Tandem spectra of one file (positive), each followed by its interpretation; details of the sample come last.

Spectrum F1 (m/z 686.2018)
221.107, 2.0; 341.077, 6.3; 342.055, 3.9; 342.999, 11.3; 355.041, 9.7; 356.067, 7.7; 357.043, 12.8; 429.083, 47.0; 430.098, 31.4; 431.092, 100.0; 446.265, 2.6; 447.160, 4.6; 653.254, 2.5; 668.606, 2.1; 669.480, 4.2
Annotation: Reads as siloxane background ion. This scan alone may not settle the call. Confidence 0.93. Elutes at 2341 s.

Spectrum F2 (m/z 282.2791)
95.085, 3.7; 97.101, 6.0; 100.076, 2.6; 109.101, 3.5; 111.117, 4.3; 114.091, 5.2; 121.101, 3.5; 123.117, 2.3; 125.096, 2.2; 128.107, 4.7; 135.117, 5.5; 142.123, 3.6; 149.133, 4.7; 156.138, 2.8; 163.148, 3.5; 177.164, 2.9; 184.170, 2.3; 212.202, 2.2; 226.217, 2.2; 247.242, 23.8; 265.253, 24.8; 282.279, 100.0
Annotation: Tentatively the lipid FA 18:1 amide (C18H35NO, [M+H]+). Confidence 0.61. Elutes at 2341 s.
Peak formulas, by exact mass: m/z 95.085 C7H11+ (C11H25NO lost); m/z 97.101 C7H13+ (C11H23NO lost); m/z 100.076 C5H10NO+ (C13H26 lost); m/z 109.101 C8H13+ (C10H23NO lost); m/z 111.117 C8H15+ (C10H21NO lost); m/z 114.091 C6H12NO+ (C12H24 lost); m/z 121.101 C9H13+ (C9H23NO lost); m/z 123.117 C9H15+ (C9H21NO lost); m/z 125.096 C8H13O+ (C10H23N lost); m/z 128.107 C7H14NO+ (C11H22 lost); m/z 135.117 C10H15+ (C8H21NO lost); m/z 142.123 C8H16NO+ (C10H20 lost); m/z 149.133 C11H17+ (C7H19NO lost); m/z 156.138 C9H18NO+ (C9H18 lost); m/z 184.170 C11H22NO+ (C7H14 lost); m/z 212.202 C13H26NO+ (C5H10 lost); m/z 226.217 C14H28NO+ (C4H8 lost); m/z 247.242 C18H31+ (H2O + NH3 lost); m/z 265.253 C18H33O+ (NH3 lost); m/z 282.279 C18H36NO+ (precursor)

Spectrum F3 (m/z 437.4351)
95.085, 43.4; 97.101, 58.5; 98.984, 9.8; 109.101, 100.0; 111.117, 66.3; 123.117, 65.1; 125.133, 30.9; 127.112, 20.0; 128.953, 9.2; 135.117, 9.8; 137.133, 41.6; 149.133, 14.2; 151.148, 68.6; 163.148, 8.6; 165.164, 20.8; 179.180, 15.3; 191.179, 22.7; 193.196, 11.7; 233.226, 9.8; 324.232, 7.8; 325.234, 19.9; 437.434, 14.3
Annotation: Ion C29H57O2+, likely [M+H]+ of C29H56O2; structure open. Confidence 0.84. Elutes at 2344 s.
Peak formulas, by exact mass: m/z 95.085 C7H11+; m/z 97.101 C7H13+; m/z 109.101 C8H13+; m/z 111.117 C8H15+; m/z 123.117 C9H15+; m/z 125.133 C9H17+; m/z 127.112 C8H15O+; m/z 135.117 C10H15+; m/z 137.133 C10H17+; m/z 149.133 C11H17+; m/z 151.148 C11H19+; m/z 163.148 C12H19+; m/z 165.164 C12H21+; m/z 179.180 C13H23+; m/z 191.179 C14H23+; m/z 193.196 C14H25+; m/z 233.226 C17H29+; m/z 437.434 C29H57O2+ (precursor)

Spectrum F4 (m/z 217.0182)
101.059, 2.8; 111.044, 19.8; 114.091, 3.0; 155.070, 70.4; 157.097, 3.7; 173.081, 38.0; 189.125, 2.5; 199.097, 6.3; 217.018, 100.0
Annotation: Fragments with one fitting formula: 111.044 C6H7O2+. Elutes at 2361 s.

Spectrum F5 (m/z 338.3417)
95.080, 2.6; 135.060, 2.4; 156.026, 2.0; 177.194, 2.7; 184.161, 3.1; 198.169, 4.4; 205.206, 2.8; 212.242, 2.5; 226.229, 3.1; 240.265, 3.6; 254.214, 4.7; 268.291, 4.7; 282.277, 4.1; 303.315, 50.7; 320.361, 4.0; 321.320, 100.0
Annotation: Composition C22H44NO+; not identified further. This scan alone may not settle the call. Elutes at 2365 s.

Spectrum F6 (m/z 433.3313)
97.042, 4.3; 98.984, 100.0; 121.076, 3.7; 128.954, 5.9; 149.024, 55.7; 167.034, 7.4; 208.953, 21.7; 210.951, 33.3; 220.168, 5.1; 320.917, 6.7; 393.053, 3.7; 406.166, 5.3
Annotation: Tentative composition C27H45O4+. Much of the strong signal is not assigned to this ion. Elutes at 2397 s.

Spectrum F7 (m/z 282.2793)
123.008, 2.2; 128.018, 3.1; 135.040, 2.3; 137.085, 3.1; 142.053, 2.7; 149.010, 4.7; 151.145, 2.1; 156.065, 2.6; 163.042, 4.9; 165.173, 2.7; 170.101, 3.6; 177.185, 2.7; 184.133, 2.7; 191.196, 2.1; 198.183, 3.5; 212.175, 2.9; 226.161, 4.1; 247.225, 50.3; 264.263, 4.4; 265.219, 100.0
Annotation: Tentative composition C18H36NO+. Much of the strong signal is not assigned to this ion. Elutes at 2402 s.

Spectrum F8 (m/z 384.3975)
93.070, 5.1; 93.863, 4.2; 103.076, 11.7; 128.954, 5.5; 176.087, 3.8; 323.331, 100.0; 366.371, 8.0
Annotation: Fragments with one fitting formula: 103.076 C5H11O2+, 93.070 C7H9+. Elutes at 2428 s.

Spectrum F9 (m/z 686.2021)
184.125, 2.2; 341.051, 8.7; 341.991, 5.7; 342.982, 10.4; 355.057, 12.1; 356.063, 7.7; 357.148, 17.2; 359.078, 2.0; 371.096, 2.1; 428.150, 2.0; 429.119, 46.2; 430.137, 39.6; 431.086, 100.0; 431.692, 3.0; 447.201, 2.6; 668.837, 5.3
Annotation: Reads as siloxane background ion. This scan alone may not settle the call. Confidence 0.93. Elutes at 2465 s.

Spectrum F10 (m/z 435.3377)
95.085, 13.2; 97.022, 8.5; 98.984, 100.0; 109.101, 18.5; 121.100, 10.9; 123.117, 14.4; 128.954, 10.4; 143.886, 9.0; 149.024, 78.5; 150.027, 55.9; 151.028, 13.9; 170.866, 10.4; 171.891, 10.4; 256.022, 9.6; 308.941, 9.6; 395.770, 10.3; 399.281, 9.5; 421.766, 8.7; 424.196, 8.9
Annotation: Fragments with one fitting formula: 123.117 C9H15+, 121.100 C9H13+, 109.101 C8H13+, 95.085 C7H11+. Elutes at 2502 s.

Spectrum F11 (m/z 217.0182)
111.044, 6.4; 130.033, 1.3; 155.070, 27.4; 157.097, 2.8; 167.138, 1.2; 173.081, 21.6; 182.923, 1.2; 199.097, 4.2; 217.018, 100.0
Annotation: Fragments with one fitting formula: 111.044 C6H7O2+. Elutes at 2503 s.

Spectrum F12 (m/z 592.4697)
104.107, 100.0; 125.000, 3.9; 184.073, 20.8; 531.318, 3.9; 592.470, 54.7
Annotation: Ion C32H67NO6P+, likely [M+H]+ of C32H66NO6P; structure open. Likely class: Glycerophospholipids. Confidence 0.98. Elutes at 2524 s.
Peak formulas, by exact mass: m/z 104.107 C5H14NO+; m/z 184.073 C5H15NO4P+; m/z 592.470 C32H67NO6P+ (precursor)

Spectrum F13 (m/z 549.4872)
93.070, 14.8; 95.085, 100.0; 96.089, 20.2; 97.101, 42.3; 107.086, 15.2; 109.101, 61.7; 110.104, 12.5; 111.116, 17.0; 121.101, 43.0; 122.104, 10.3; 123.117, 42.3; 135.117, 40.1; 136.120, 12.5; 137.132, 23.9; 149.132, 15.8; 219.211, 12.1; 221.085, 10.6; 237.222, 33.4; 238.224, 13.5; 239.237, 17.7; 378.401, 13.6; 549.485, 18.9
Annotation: Ion C35H65O4+, likely [M+H-H2O]+ of C35H66O5; structure open. Confidence 0.88. Elutes at 2536 s.
Peak formulas, by exact mass: m/z 93.070 C7H9+; m/z 95.085 C7H11+; m/z 97.101 C7H13+; m/z 107.086 C8H11+; m/z 109.101 C8H13+; m/z 111.116 C8H15+; m/z 121.101 C9H13+; m/z 123.117 C9H15+; m/z 135.117 C10H15+; m/z 137.132 C10H17+; m/z 149.132 C11H17+; m/z 219.211 C16H27+; m/z 237.222 C16H29O+; m/z 239.237 C16H31O+; m/z 549.485 C35H65O4+ (precursor)

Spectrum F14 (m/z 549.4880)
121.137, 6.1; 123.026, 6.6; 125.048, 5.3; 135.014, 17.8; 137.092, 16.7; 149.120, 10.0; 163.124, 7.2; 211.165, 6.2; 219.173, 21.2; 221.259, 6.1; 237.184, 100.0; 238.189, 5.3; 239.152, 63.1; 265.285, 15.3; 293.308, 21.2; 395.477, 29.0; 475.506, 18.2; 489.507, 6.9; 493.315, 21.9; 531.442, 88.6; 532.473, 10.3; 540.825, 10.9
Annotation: Tentative composition C35H65O4+. Elutes at 2542 s.

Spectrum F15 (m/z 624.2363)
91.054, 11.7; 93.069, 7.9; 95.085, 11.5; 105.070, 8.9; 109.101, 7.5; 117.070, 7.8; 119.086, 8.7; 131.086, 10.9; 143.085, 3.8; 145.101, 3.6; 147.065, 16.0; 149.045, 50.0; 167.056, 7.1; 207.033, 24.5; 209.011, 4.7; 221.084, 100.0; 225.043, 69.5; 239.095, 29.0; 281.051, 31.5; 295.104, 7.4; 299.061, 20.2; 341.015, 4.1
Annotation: Fragments with one fitting formula: 147.065 C6H11O4+, 131.086 C10H11+, 119.086 C9H11+, 117.070 C9H9+, 109.101 C8H13+, 105.070 C8H9+, 95.085 C7H11+, 93.069 C7H9+, 91.054 C7H7+. Elutes at 2554 s.

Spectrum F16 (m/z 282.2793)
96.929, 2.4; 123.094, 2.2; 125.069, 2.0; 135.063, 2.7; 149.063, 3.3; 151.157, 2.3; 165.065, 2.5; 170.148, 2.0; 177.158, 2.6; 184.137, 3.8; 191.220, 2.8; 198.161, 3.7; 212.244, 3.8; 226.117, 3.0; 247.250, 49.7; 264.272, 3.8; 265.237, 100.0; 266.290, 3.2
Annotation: Composition C18H36NO+; not identified further. This scan alone may not settle the call. Much of the strong signal is not assigned to this ion. Elutes at 2588 s.

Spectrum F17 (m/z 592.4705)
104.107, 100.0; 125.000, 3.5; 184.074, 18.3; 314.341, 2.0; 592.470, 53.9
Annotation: Ion C32H67NO6P+, likely [M+H]+ of C32H66NO6P; structure open. Likely class: Glycerophospholipids. Confidence 0.98. Elutes at 2591 s.
Peak formulas, by exact mass: m/z 104.107 C5H14NO+; m/z 184.074 C5H15NO4P+; m/z 592.470 C32H67NO6P+ (precursor)

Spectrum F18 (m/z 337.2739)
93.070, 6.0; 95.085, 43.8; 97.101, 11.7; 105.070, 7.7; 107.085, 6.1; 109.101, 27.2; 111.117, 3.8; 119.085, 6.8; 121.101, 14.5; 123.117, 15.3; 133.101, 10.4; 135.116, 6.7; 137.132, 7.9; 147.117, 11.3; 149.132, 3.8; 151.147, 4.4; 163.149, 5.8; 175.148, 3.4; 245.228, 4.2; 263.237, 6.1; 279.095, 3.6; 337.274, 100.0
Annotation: Probably MG 18:2, C21H38O4, as [M+H-H2O]+. Confidence 0.70. Elutes at 2608 s.
Peak formulas, by exact mass: m/z 93.070 C7H9+; m/z 95.085 C7H11+; m/z 97.101 C7H13+; m/z 105.070 C8H9+; m/z 107.085 C8H11+; m/z 109.101 C8H13+; m/z 111.117 C8H15+; m/z 119.085 C9H11+; m/z 121.101 C9H13+; m/z 123.117 C9H15+; m/z 133.101 C10H13+; m/z 135.116 C10H15+; m/z 137.132 C10H17+; m/z 147.117 C11H15+ (C10H22O3 lost); m/z 149.132 C11H17+ (C10H20O3 lost); m/z 163.149 C12H19+ (C9H18O3 lost); m/z 175.148 C13H19+ (C8H18O3 lost); m/z 263.237 C18H31O+ (C3H6O2 lost); m/z 337.274 C21H37O3+ (precursor)

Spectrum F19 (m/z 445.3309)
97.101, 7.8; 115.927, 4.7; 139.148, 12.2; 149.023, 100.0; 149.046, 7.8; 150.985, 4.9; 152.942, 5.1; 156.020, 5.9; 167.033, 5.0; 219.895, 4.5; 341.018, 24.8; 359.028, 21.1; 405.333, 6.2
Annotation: Ion C28H45O4+, likely [M+H]+ of C28H44O4; structure open. Confidence 0.82. Elutes at 2614 s.
Peak formulas, by exact mass: m/z 97.101 C7H13+; m/z 139.148 C10H19+; m/z 149.023 C8H5O3+
Chance of each structure for C28H44O4 [M+H]+: CCCCCCC=CCCOC(=O)c1ccccc1C(=O)OCCCCCCCCCC (in silico) (11%); other (89%)

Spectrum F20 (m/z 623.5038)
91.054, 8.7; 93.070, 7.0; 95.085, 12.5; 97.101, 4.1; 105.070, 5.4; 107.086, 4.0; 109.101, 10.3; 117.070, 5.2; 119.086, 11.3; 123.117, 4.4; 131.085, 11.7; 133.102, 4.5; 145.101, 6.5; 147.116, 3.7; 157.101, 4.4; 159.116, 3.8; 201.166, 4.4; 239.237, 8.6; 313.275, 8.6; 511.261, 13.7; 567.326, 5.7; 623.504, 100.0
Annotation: Composition C41H67O4+; not identified further. Likely class: Glycerolipids. Confidence 0.98. Elutes at 2620 s.
Peak formulas, by exact mass: m/z 91.054 C7H7+; m/z 93.070 C7H9+; m/z 95.085 C7H11+; m/z 97.101 C7H13+; m/z 105.070 C8H9+; m/z 107.086 C8H11+; m/z 109.101 C8H13+; m/z 117.070 C9H9+; m/z 119.086 C9H11+; m/z 123.117 C9H15+; m/z 131.085 C10H11+; m/z 133.102 C10H13+; m/z 145.101 C11H13+; m/z 147.116 C11H15+; m/z 157.101 C12H13+; m/z 159.116 C12H15+; m/z 239.237 C16H31O+; m/z 313.275 C19H37O3+; m/z 623.504 C41H67O4+ (precursor)

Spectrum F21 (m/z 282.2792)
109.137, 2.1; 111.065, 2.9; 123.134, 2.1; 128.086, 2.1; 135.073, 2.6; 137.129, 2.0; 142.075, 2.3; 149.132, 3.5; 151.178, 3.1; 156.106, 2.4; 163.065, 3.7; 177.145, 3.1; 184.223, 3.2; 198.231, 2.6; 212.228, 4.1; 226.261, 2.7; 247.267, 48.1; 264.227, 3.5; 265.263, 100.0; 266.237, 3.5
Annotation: Tentative composition C18H36NO+. Much of the strong signal is not assigned to this ion. Elutes at 2653 s.

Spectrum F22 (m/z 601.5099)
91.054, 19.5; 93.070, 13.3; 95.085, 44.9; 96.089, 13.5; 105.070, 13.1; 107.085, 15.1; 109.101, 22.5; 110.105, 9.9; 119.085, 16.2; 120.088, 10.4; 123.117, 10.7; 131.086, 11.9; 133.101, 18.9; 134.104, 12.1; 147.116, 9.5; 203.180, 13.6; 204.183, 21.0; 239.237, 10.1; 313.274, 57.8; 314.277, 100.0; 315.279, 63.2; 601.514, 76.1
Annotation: Fragments with one fitting formula: 147.116 C11H15+, 133.101 C10H13+, 131.086 C10H11+, 123.117 C9H15+, 119.085 C9H11+, 109.101 C8H13+, 107.085 C8H11+, 105.070 C8H9+, 95.085 C7H11+, 93.070 C7H9+, 91.054 C7H7+. Possible markers: 91.054 (benzyl or tropylium). Elutes at 2653 s.

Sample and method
Source: Homo sapiens
MS platform: LTQ Orbitrap Velos
Study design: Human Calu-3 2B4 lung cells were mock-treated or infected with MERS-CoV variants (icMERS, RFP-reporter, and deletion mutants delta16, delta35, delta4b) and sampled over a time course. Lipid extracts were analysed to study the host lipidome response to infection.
This injection: material: Calu-3 2B4 cells; treatment: MERS-CoV delta16 mutant infection; time: 0 hours; method: lipidomics, positive mode
Title: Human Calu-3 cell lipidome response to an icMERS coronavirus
